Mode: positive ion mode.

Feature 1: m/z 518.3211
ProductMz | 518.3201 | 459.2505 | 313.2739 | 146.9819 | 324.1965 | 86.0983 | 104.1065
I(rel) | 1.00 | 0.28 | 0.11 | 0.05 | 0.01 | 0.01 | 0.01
Tentatively the lipid LPC 16:0 (C24H50NO7P, [M+Na]+). Confidence 0.63. RT = 1.6 min.
Annotated peaks: 104.1065: C5H14NO+ | 146.9819: C2H5NaO4P+ | 313.2739: C19H37O3+ | 459.2505: C21H41NaO7P+ (C3H9N lost) | 518.3201: C24H50NNaO7P+ precursor

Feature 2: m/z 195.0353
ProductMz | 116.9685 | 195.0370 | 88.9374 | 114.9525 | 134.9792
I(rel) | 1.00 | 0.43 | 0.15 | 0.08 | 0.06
Likely inorganic or metal-containing ion. Confidence 0.80. RT = 1.6 min

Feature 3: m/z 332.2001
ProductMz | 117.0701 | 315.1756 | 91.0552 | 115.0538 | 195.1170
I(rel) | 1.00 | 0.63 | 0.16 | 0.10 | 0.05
Best ion formula, uncertain: C23H26NO+. Confidence 0.88. RT = 1.6 min.
Annotated peaks: 91.0552: C7H7+ | 115.0538: C9H7+ | 117.0701: C9H9+ | 195.1170: C15H15+ | 315.1756: C23H23O+ (NH3 lost)

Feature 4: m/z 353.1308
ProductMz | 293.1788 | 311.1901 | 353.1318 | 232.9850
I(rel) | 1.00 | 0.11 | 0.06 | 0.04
Best ion formula, uncertain: C23H22KO+. This ion alone may not settle the call. Some main peaks are unassigned, so the spectrum may be mixed. RT = 1.6 min

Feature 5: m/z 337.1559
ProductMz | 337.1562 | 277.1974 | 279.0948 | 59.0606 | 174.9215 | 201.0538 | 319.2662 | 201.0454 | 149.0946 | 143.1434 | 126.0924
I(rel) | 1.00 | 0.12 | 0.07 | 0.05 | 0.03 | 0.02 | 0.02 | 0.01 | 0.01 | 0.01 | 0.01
Best ion formula, uncertain: C23H22NaO+. This ion alone may not settle the call. RT = 1.6 min

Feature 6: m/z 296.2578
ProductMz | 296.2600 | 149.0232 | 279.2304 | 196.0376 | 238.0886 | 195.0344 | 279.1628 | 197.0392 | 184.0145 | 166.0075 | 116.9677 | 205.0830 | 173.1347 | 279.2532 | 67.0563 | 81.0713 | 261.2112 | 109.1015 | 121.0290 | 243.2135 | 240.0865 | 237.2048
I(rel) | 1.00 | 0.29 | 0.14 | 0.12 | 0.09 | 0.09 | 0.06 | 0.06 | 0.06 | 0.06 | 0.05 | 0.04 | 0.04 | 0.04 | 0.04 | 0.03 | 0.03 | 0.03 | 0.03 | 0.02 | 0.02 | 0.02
Best ion formula, uncertain: C18H34NO2+. RT = 1.6 min

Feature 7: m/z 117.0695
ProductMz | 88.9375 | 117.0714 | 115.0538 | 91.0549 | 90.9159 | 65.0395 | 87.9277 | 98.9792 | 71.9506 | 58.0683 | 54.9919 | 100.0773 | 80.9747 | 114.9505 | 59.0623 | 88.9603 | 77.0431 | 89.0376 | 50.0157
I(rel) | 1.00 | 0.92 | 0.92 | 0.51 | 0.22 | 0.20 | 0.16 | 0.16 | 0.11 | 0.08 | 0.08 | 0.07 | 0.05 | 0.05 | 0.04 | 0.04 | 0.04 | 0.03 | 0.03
Ion formula C9H9+; adduct and structure open. RT = 1.6 min

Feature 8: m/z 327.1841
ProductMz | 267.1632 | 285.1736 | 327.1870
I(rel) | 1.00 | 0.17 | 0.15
Likely metal adduct ion. Confidence 0.59. RT = 1.5 min

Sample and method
Sample origin: Homo sapiens
Material: cultured liver cells
Method: positive mode QTOF
Strain: Huh-7
Dataset: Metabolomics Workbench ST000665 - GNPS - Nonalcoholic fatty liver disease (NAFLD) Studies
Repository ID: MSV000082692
